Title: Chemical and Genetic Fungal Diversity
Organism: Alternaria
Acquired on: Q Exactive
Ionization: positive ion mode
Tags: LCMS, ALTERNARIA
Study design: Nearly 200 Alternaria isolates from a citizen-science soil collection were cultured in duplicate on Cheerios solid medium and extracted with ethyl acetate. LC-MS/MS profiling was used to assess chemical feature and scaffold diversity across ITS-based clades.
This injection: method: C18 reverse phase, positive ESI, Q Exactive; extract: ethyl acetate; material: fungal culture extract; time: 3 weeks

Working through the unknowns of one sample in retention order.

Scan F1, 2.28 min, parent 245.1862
[69.0700,0.035|86.0965,1.000 [C5H12N+ (C7H13NO3 lost)]|87.0997,0.027|132.1020,0.030|200.0707,0.290|205.0835,0.041|228.0656,0.298|245.1863,0.074 [precursor]]
Annotation: [M+H]+ of C12H24N2O3; probably Leucylleucine, CC(C)CC(N)C(=O)NC(CC(C)C)C(=O)O or a near isomer. Class: Carboxylic acids and derivatives. (p = 0.76).
Ranked candidates for C12H24N2O3 [M+H]+: Leucylleucine, CC(C)CC(N)C(=O)NC(CC(C)C)C(=O)O 0.06; Isoleucylisoleucine, CCC(C)C(N)C(=O)NC(C(=O)O)C(C)CC 0.04; H-Leu-Ile-OH, CCC(C)C(NC(=O)C(N)CC(C)C)C(=O)O 0.03; other 0.87

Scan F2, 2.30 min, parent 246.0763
[69.0700,0.038|86.0964,1.000|87.0997,0.072|132.1020,0.033|200.0707,0.913 [C12H10NO2+ (CH2O2 lost)]|201.0743,0.064|205.0836,0.154|228.0655,0.918 [C13H10NO3+ (H2O lost)]|229.0684,0.069|246.0761,0.888 [precursor]]
Annotation: Likely formula C13H11NO4 ([M+H]+, ion C13H12NO4+). (p = 0.76)

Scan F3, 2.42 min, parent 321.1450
[84.9598,0.064|95.0490,0.045 [C6H7O+]|98.0600,0.121 [C5H8NO+]|116.0707,0.048 [C5H10NO2+]|121.1011,0.044 [C9H13+]|123.0442,0.061 [C7H7O2+ (C9H14N2O3 lost)]|135.0440,0.059 [C8H7O2+ (C8H14N2O3 lost)]|140.0707,0.053 [C7H10NO2+ (C9H11NO3 lost)]|163.1118,0.109 [C11H15O+ (C5H6N2O4 lost)]|166.0500,0.108 [C8H8NO3+ (C8H13NO2 lost)]|181.1223,0.070 [C11H17O2+ (C5H4N2O3 lost)]|190.0524,0.169|207.0331,0.054|208.0603,0.141 [C10H10NO4+ (C6H11NO lost)]|225.0441,0.047|257.0822,0.099|257.1525,0.046|258.0653,0.051|267.1385,0.056|269.0330,0.080|270.0363,0.053|279.0436,0.060|285.1490,0.088|286.1286,0.066|287.0439,0.053|303.1298,0.091|303.1655,0.087|321.1437,1.000 [precursor]]
Annotation: Likely formula C16H20N2O5 ([M+H]+, ion C16H21N2O5+). A better scan would help confirm this. (p = 0.78)

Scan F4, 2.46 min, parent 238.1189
[122.0601,0.021|125.0233,0.033|125.0597,0.030|139.0391,0.031|139.0753,0.023|142.0499,0.036|153.0910,0.094 [C9H13O2+ (C2H3N3O lost)]|164.1071,0.060 [C10H14NO+ (CH2N2O2 lost)]|180.1019,0.024|181.0860,0.060 [C10H13O3+ (CH3N3 lost)]|192.1135,0.025|196.0964,0.036|197.0811,0.042|198.1125,1.000 [C10H16NO3+ (CN2 lost)]|220.1081,0.520 [C11H14N3O2+ (H2O lost)]|221.1116,0.029|238.1192,0.295 [precursor]]
Annotation: Tentative composition C11H16N3O3+. A better scan would help confirm this. (p = 0.71)

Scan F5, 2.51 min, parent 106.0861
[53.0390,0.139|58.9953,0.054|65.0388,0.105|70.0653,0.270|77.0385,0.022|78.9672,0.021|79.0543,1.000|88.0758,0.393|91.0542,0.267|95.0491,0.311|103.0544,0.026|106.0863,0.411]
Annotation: Composition C4H12NO2+; not identified further.

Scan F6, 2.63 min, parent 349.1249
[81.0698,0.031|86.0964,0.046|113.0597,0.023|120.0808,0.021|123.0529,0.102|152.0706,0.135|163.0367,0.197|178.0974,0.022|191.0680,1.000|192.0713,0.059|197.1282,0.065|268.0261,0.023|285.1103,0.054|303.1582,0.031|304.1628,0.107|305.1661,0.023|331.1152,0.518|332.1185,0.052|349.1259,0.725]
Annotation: Precursor loses H2O to 331.1152. Small ions: 152.0706 C8H10NO2+.

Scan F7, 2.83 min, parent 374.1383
[86.0601,0.292 [C4H8NO+]|86.0965,0.048 [C5H12N+]|112.0393,0.099 [C5H6NO2+]|132.1020,0.023|156.1020,0.253 [C8H14NO2+]|169.0610,0.043 [C7H9N2O3+]|186.0585,0.143 [C8H12NO2S+ (C7H12N2O4 lost)]|188.0741,1.000 [C8H14NO2S+ (C7H10N2O4 lost)]|189.0775,0.060|215.1388,0.029|229.1007,0.212 [C10H17N2O2S+ (C5H7NO4 lost)]|271.1112,0.409 [C12H19N2O3S+ (C3H5NO3 lost)]|272.1144,0.033|299.1060,0.382 [C13H19N2O4S+ (C2H5NO2 lost)]|300.1093,0.042]
Annotation: Likely formula C15H23N3O6S ([M+H]+, ion C15H24N3O6S+). Class: Carboxylic acids and derivatives. (p = 0.83)

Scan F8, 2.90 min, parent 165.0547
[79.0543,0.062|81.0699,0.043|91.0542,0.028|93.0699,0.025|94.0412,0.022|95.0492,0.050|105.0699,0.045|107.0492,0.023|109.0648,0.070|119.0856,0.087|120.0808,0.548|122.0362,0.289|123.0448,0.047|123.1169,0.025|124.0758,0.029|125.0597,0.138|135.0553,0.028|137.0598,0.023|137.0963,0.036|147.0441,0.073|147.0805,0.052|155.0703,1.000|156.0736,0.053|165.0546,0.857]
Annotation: Small ions: 125.0597 C7H9O2+, 109.0648 C7H9O+, 79.0543 C6H7+.

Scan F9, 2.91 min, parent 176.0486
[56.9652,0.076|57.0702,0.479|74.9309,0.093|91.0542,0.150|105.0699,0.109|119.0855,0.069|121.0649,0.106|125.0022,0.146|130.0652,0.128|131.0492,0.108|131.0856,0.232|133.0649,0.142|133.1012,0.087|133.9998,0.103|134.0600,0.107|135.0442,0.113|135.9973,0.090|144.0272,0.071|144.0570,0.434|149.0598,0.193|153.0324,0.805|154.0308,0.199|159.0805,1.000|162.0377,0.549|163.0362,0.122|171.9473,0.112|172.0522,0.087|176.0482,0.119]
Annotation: Small ions: 57.0702 C4H9+.

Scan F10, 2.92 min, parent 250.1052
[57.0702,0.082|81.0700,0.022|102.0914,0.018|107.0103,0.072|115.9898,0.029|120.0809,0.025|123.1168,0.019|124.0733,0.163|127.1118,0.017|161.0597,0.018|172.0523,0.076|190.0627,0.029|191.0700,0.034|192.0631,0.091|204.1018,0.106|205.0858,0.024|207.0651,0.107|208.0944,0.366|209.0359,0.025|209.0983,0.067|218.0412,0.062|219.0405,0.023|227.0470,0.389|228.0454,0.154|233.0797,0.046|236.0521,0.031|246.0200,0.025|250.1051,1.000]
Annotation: Likely formula C11H17NO4 ([M+Na]+, ion C11H17NNaO4+).

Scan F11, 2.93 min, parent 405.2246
[86.0964,0.029|134.0004,0.034|163.0366,0.021|172.0525,0.021|190.0630,0.381 [C11H10O3+•]|191.0665,0.022|192.0599,0.099|247.1670,0.250 [C14H24NaO2+ (C7H10O4 lost)]|248.1700,0.022|265.1781,0.025|273.0652,0.017|279.9586,0.042|297.9694,0.110|341.2089,0.026|386.2034,0.017|387.2140,0.769 [C21H32NaO5+ (H2O lost)]|388.2177,0.118|405.2249,1.000 [precursor]]
Annotation: Likely formula C21H34O6 ([M+Na]+, ion C21H34NaO6+). Class: Prenol lipids. (p = 0.90)

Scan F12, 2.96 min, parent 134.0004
[53.0389,0.006|70.0288,0.141 [C3H4NO+ (CHClO lost)]|79.0543,0.103|91.0543,0.007|93.0699,0.006|95.0492,0.011|98.0237,0.210 [C4H4NO2+ (HCl lost)]|105.0698,0.024|106.0651,0.030|107.0491,0.059|107.0855,0.011|116.9738,0.068 [C4H2ClO2+ (NH3 lost)]|123.0442,0.019|125.0597,0.031|134.0004,1.000 [precursor]]
Annotation: Likely formula C4H4ClNO2 ([M+H]+, ion C4H5ClNO2+). (p = 0.81).
Ranked candidates for C4H4ClNO2 [M+H]+: 3-chloro-1H-pyrrole-2,5-diol, Oc1cc(Cl)c(O)[nH]1 0.10; other 0.90

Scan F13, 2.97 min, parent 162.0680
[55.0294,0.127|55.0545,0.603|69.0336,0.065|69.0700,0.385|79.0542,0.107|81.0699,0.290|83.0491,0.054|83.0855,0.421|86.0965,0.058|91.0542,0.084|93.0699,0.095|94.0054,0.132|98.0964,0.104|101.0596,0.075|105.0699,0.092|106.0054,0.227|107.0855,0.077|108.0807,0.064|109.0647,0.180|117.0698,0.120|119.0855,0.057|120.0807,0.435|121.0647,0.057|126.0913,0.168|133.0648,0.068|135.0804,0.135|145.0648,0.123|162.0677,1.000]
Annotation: Precursor loses HCl to 126.0913, C4H8 to 106.0054, C5H8 to 94.0054. Small ions: 126.0913 C7H12NO+, 121.0647 C8H9O+, 117.0698 C9H9+, 109.0647 C7H9O+, 105.0699 C8H9+, 98.0964 C6H12N+, 93.0699 C7H9+, 91.0542 C7H7+, 86.0965 C5H12N+, 83.0855 C6H11+, 83.0491 C5H7O+, 81.0699 C6H9+, 79.0542 C6H7+, 69.0700 C5H9+, 69.0336 C4H5O+, 55.0545 C4H7+, 55.0294 C2H3N2+.

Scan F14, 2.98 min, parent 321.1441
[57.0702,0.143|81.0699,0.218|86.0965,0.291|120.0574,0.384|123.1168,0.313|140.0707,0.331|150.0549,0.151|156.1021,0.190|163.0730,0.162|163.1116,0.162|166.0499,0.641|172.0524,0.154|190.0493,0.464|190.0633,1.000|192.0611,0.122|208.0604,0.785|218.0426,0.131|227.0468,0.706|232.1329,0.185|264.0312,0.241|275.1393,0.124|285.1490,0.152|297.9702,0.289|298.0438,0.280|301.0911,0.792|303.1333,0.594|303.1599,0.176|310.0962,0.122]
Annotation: Precursor loses H2O to 303.1333, CH2O2 to 275.1393. Small ions: 163.1116 C11H15O+, 156.1021 C8H14NO2+, 140.0707 C7H10NO2+, 123.1168 C9H15+, 86.0965 C5H12N+, 81.0699 C6H9+, 57.0702 C4H9+. Often a marker: 86.0965 (leucine or isoleucine immonium); isomers are possible.

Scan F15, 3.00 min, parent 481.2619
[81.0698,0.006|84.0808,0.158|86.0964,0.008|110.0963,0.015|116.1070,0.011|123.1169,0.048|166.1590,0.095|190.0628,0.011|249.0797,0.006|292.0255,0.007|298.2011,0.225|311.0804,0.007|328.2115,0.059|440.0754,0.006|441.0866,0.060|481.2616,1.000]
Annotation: Small ions: 166.1590 C11H20N+, 123.1169 C9H15+, 110.0963 C7H12N+, 84.0808 C5H10N+. Often a marker: 84.0808 (lysine or pipecolate immonium); isomers are possible.

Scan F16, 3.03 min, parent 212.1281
[57.0702,0.150 [C4H9+ (C7H9NO3 lost)]|70.0652,0.022 [C4H8N+ (C7H10O3 lost)]|85.0648,0.025 [C5H9O+ (C6H9NO2 lost)]|107.0856,0.026 [C8H11+ (C3H7NO3 lost)]|127.0390,0.019 [C6H7O3+ (C5H11N lost)]|128.0706,0.027 [C6H10NO2+ (C5H8O lost)]|129.0546,0.025 [C6H9O3+ (C5H9N lost)]|139.0390,0.026 [C7H7O3+ (C4H11N lost)]|140.0342,0.159 [C6H6NO3+ (C5H12 lost)]|151.0727,0.416|152.0706,0.021 [C8H10NO2+ (C3H8O lost)]|152.1069,0.101 [C9H14NO+ (C2H4O2 lost)]|153.0546,0.024 [C8H9O3+ (C3H9N lost)]|153.0910,0.022 [C9H13O2+ (C2H5NO lost)]|156.0655,0.056 [C7H10NO3+ (C4H8 lost)]|158.0232,0.026|165.0886,0.046|167.1066,0.065 [C10H15O2+ (CH3NO lost)]|168.1014,0.038 [C9H14NO2+ (C2H4O lost)]|170.0812,0.129 [C8H12NO3+ (C3H6 lost)]|180.1019,0.449 [C10H14NO2+ (CH4O lost)]|181.1056,0.024|184.1331,0.029 [C10H18NO2+ (CO lost)]|185.1173,0.048 [C10H17O3+ (HCN lost)]|194.0813,0.029|194.1171,0.038 [C11H16NO2+ (H2O lost)]|195.1007,0.025 [C11H15O3+ (NH3 lost)]|212.1281,1.000 [precursor]]
Annotation: Likely formula C11H17NO3 ([M+H]+, ion C11H18NO3+). (p = 0.80)

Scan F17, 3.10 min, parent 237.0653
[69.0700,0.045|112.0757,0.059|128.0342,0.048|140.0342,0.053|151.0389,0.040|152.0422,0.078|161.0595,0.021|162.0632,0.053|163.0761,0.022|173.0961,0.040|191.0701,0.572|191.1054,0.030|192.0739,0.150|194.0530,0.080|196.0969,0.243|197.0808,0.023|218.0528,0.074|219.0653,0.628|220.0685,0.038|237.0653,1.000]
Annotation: Small ions: 128.0342 C5H6NO3+, 112.0757 C6H10NO+, 69.0700 C5H9+.

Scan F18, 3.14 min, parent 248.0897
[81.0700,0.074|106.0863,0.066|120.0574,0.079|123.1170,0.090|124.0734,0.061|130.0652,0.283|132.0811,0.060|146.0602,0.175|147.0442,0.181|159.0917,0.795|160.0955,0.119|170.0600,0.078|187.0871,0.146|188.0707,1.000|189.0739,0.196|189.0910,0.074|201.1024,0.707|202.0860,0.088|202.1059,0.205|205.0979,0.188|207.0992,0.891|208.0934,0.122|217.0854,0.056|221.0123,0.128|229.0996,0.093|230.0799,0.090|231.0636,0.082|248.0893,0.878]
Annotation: Tentative composition C11H15NNaO4+. A better scan would help confirm this. Much of the strong signal is not assigned to this ion.

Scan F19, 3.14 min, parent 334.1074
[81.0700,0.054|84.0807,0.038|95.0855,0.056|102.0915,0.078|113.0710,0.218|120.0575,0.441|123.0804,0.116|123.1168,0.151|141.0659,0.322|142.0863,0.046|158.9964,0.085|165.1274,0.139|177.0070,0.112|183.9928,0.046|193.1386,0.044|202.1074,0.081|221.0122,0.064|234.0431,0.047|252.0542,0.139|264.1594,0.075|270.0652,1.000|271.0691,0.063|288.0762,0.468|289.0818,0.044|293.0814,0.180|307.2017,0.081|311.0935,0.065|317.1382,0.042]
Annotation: Reads as metal adduct ion. (p = 0.53)
